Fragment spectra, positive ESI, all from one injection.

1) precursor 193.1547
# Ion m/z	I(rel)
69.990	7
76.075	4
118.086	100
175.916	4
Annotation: Tentative formulas, best first: C8H21N2O3+, score 0.36. Small ions: 118.086 C5H12NO2+.

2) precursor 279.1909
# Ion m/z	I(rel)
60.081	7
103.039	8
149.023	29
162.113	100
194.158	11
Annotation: Tentative formulas, best first: C12H27N2O5+, score 0.74. If C12H27N2O5+: fragment formulas: 162.113 C7H16NO3+, 103.039 C4H7O3+, 60.081 C3H10N+.

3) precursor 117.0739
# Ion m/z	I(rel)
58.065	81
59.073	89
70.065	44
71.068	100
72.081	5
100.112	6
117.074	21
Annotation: Precursor loses CH2O2 to 71.068.

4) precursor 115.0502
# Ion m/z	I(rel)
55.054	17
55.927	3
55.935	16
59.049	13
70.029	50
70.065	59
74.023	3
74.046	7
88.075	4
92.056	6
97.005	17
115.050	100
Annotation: C4H7N2O2+; most likely C4H6N2O2 as [M+H]+. No structure assigned.

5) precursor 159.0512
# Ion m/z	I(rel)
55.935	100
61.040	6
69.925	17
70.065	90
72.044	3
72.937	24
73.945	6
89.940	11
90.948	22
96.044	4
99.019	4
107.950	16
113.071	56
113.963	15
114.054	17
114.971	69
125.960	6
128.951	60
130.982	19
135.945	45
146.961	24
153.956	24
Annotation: Ion formula probably C4H7N4O3+. This spectrum alone may not be enough to confirm it. Some main peaks are unassigned, so the spectrum may be mixed.

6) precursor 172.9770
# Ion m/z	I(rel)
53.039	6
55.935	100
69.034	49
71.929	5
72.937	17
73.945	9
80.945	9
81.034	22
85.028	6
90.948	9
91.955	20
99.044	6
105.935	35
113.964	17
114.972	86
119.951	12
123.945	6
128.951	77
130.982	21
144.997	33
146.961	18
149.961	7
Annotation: Reads as inorganic or metal-containing ion. Estimated probability 0.80.

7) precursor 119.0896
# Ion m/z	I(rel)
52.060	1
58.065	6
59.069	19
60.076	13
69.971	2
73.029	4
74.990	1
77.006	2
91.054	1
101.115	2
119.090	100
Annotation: Precursor loses C2H4O2 to 59.069.

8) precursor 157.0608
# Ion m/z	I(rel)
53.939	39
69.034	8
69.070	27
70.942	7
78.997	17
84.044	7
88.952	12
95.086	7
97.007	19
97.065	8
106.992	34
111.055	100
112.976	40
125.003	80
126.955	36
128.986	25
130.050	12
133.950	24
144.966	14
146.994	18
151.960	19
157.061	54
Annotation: Ion formula probably C6H9N2O3+. Some main peaks are unassigned, so the spectrum may be mixed.

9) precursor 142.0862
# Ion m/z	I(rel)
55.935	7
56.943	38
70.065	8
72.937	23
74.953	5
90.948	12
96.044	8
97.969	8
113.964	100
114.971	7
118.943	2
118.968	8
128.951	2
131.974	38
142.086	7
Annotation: Ion formula probably C7H12NO2+. Some main peaks are unassigned, so the spectrum may be mixed.

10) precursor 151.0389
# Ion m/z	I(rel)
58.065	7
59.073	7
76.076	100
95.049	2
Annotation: Ion formula probably C8H7O3+. Some main peaks are unassigned, so the spectrum may be mixed.

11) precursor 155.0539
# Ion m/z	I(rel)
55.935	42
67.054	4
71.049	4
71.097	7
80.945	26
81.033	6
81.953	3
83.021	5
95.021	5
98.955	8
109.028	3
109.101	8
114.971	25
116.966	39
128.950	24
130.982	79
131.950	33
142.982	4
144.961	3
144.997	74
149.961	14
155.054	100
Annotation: Ion formula probably C3H8N4NaO2+. This spectrum alone may not be enough to confirm it. Some main peaks are unassigned, so the spectrum may be mixed.

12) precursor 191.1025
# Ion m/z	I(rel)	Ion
56.965	2
62.060	100	C2H8NO+
70.029	7	C3H4NO+
76.039	3
84.044	71	C4H6NO+
102.055	2
115.955	3
127.087	2
128.071	48	C6H10NO2+ (CH5NO2 lost)
130.050	22	C5H8NO3+ (C2H7NO lost)
132.958	2
133.966	2
145.966	3
147.939	2
149.012	3
151.977	10
173.092	13	C7H13N2O3+ (H2O lost)
173.919	11
174.076	60	C7H12NO4+ (NH3 lost)
191.103	17	C7H15N2O4+ precursor
Annotation: Tentatively n5-(2-hydroxyethyl)-l-glutamine, NC(CCC(=O)NCCO)C(=O)O (C7H14N2O4, [M+H]+). Class: Carboxylic acids and derivatives. Estimated probability 0.63.
Candidates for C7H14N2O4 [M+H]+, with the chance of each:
- n5-(2-hydroxyethyl)-l-glutamine, NC(CCC(=O)NCCO)C(=O)O: 0.63
- 2-amino-5-(2-aminoethoxy)-5-oxopentanoic acid, NCCOC(=O)CCC(N)C(=O)O: 0.12
- something else: 0.25

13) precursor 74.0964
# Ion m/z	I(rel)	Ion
56.050	1
58.065	9	C3H8N+ (CH4 lost)
59.073	7
74.096	100	C4H12N+ precursor
Annotation: The ion is C4H12N+. Estimated probability 1.00.
Candidates, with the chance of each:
- Tetramethylammonium, C[N+](C)(C)C as [M]+: 0.30
- N,N-Dimethylethylamine, CCN(C)C as [M+H]+: 0.09
- something else: 0.61

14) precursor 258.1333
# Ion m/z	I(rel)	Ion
55.054	33	C4H7+
62.083	6
81.070	66	C6H9+
83.085	14	C6H11+
99.080	100	C6H11O+
130.049	12	C5H8NO3+
194.129	63
195.086	9
195.102	23	C11H15O3+ (CH5NO2 lost)
195.118	7
195.135	8
195.173	10
196.107	13
Annotation: Ion formula probably C12H20NO5+. Estimated probability 0.73.

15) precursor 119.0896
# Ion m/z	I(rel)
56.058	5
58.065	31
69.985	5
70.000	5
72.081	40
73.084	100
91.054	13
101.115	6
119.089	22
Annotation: Precursor loses CH2O2 to 73.084.

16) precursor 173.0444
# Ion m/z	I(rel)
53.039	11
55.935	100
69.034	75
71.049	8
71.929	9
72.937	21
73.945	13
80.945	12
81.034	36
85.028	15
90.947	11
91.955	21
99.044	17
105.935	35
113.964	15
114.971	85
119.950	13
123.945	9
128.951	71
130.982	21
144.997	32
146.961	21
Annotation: Ion formula probably C7H9O5+. This spectrum alone may not be enough to confirm it. Some main peaks are unassigned, so the spectrum may be mixed.

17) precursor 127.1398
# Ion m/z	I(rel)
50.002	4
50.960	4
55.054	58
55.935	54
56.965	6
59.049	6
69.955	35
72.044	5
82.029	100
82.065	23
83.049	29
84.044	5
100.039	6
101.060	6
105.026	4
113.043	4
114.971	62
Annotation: Not annotated.

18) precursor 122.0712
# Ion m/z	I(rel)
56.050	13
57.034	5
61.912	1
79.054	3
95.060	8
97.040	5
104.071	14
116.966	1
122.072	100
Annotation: Precursor loses HCN to 95.060. Small ions: 95.060 C5H7N2+, 79.054 C6H7+, 57.034 C3H5O+.

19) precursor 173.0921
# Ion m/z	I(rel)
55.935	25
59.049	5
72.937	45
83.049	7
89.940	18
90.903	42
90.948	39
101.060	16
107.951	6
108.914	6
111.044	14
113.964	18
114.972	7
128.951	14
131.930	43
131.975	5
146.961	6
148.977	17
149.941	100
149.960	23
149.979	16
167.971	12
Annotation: Small ions: 111.044 C6H7O2+, 101.060 C5H9O2+, 83.049 C5H7O+, 59.049 C3H7O+.

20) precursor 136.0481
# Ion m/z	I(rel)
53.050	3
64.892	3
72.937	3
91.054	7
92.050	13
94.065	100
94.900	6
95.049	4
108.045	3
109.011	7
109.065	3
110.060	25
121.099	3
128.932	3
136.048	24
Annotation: Unknown.

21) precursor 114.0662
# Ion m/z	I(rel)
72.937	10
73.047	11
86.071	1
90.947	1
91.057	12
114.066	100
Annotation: Ion formula probably C4H8N3O+.

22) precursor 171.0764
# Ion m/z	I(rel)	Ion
69.070	1
72.044	6	C3H6NO+ (C4H5NO2 lost)
79.928	1
83.086	1	C6H11+ (CN2O3 lost)
89.071	7	C3H9N2O+ (C4H2O2 lost)
96.068	25
97.076	1
114.972	2
116.966	11
125.071	36	C6H9N2O+ (CH2O2 lost)
125.112	1
128.951	1
148.977	1
154.123	1
171.076	100	C7H11N2O3+ precursor
Annotation: Tentatively 1-methyl-5-imidazolelactic acid, Cn1cncc1CC(O)C(=O)O (C7H10N2O3, [M+H]+). Estimated probability 0.54.
Candidates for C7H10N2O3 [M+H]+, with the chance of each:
- 1-methyl-5-imidazolelactic acid, Cn1cncc1CC(O)C(=O)O: 0.54
- 2-hydroxy-3-(1-methylimidazol-4-yl)propanoic acid, Cn1cnc(CC(O)C(=O)O)c1: 0.07
- something else: 0.39
